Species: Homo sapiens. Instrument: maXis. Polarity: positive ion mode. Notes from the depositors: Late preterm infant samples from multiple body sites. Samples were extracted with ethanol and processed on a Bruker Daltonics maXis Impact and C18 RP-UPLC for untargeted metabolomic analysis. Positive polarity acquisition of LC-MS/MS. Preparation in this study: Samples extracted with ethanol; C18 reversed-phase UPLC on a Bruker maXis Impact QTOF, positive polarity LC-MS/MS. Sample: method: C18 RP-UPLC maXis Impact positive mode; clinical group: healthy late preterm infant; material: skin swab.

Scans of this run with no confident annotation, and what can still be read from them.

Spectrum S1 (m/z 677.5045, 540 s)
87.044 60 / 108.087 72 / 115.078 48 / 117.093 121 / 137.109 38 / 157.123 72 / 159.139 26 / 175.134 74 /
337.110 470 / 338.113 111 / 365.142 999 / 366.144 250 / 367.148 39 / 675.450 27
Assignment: Best ion formula, uncertain: C37H70N2NaO7+. A better scan would help confirm this.

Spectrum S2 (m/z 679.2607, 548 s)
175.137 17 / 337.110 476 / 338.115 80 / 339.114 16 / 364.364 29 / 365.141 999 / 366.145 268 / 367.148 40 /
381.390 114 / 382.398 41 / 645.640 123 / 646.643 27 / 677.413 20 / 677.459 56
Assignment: Ranked ion formulas (unconfirmed): C33H43O15+ (score 0.38, explains 60%). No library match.

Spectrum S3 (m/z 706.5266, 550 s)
87.045 185 C4H7O2+ / 99.081 183 C6H11O+ / 108.088 262 / 115.077 180 C6H11O2+ / 117.093 401 C6H13O2+ / 157.124 142 C9H17O2+ / 175.137 416 / 233.180 249 /
291.221 85 / 349.263 74 / 365.141 999 / 366.147 342 / 367.276 93 / 703.636 96
Assignment: Best ion formula, uncertain: C41H73NO6P+. Another ion of the same compound would help confirm this. (p = 0.57)

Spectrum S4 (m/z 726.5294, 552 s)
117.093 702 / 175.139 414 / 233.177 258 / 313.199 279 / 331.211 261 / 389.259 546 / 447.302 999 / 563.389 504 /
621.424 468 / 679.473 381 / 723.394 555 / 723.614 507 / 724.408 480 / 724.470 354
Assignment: Best ion formula, uncertain: C41H75NO7P+. The selected precursor is its M+2 isotope peak. (p = 0.51)

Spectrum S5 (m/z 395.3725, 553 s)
95.086 279 C7H11+ / 105.070 269 C8H9+ / 131.087 357 C10H11+ / 133.102 448 C10H13+ / 135.119 197 / 145.102 999 C11H13+ / 147.118 539 C11H15+ / 149.135 224 /
157.105 235 / 159.118 863 C12H15+ / 161.135 197 / 173.135 294 / 199.152 227 / 395.372 818 precursor
Assignment: Best ion formula, uncertain: C29H47+. A better scan would help confirm this. (p = 0.82).
Ranked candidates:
- Ikshusterol, CCC(CCC(C)C1CCC2C3C(O)C=C4CC(O)CCC4(C)C3CCC12C)C(C)C as [M+H-2H2O]+ 13%
- Stigmast-4-ene-3,6-diol, CCC(CCC(C)C1CCC2C3CC(O)C4=CC(O)CCC4(C)C3CCC12C)C(C)C as [M+H-2H2O]+ 3%
- CCC(CCC(C)C1CCC2C3C=CC4=CC=CCC4(C)C3CCC12C)C(C)C as [M+H]+ 3%
- not listed 81%

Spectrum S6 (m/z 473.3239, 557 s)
249.073 161 / 251.049 95 / 305.134 457 C17H22O3P+ / 306.141 129 / 307.113 85 / 361.197 999 C21H30O3P+ / 362.203 215 / 363.181 78 /
364.179 53 / 417.260 173 C25H38O3P+ (C4H8 lost) / 418.265 97 / 471.343 79 / 473.326 64
Assignment: Best ion formula, uncertain: C29H46O3P+. A better scan would help confirm this. (p = 0.62).
Ranked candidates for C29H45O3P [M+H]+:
- CC(C)(C)c1ccc(OP(C)(=O)Oc2ccc(C(C)(C)C)cc2C(C)(C)C)c(C(C)(C)C)c1 13%
- bis(2,4-ditert-butylphenyl) methyl phosphite, COP(Oc1ccc(C(C)(C)C)cc1C(C)(C)C)Oc1ccc(C(C)(C)C)cc1C(C)(C)C 7%
- Cc1cc(C(C)(C)C)c(OP(O)Oc2ccc(C(C)(C)C)cc2C(C)(C)C)c(C(C)(C)C)c1 6%
- not listed 74%

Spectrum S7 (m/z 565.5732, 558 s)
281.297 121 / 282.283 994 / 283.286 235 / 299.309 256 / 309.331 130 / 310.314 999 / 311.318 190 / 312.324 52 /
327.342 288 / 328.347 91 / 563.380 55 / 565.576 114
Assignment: Ion formula C36H73N2O2+; adduct and structure open. A better scan would help confirm this.

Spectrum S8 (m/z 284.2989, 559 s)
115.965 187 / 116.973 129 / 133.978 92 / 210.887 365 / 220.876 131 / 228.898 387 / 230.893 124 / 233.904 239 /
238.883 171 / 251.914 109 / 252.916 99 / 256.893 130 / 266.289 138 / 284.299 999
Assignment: Likely inorganic or metal-containing ion. (p = 0.80)

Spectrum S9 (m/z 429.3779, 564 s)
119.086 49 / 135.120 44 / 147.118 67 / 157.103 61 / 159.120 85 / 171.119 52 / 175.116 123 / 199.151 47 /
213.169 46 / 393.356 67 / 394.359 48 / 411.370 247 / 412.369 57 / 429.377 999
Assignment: Ion formula C29H49O2+; adduct and structure open. A better scan would help confirm this.

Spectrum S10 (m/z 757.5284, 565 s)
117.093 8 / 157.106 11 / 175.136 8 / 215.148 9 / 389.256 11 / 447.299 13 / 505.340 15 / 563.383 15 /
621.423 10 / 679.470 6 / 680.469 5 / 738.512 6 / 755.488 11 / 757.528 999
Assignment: Best ion formula, uncertain: C42H75N2NaO6P+. Another ion of the same compound would help confirm this.

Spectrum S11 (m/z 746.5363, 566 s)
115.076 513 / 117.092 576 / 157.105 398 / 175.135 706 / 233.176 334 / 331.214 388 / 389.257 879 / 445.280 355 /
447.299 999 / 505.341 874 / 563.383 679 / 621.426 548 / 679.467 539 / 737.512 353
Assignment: Ranked ion formulas (unconfirmed): C40H76NO11+ (score 0.09, explains 91%). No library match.

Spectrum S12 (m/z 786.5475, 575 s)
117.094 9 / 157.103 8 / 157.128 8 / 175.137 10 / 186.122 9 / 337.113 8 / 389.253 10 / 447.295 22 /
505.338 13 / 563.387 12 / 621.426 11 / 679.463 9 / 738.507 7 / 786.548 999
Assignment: Best ion formula, uncertain: C44H78NNaO7P+. Another ion of the same compound would help confirm this.

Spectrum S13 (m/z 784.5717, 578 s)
99.081 424 C6H11O+ / 117.093 558 / 157.103 517 C9H17S+ / 175.136 555 / 233.180 417 / 337.108 517 / 389.258 999 / 447.297 441 C27H43O3S+ /
505.341 979 / 563.386 424 / 564.382 396 / 621.434 586 / 726.178 606 / 737.512 427
Assignment: Best ion formula, uncertain: C44H83NO6PS+. A better scan would help confirm this. (p = 0.69)

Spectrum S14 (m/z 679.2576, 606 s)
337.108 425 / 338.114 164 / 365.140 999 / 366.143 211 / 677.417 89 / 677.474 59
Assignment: Ranked ion formulas (unconfirmed): C33H43O15+ (score 0.19, explains 82%); C40H39O10+ (score 0.11, explains 82%). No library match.

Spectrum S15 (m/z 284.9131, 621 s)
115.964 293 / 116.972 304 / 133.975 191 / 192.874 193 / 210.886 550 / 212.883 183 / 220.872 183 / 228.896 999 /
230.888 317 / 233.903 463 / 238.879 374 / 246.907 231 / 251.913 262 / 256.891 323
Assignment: Likely inorganic or metal-containing ion. (p = 0.80)
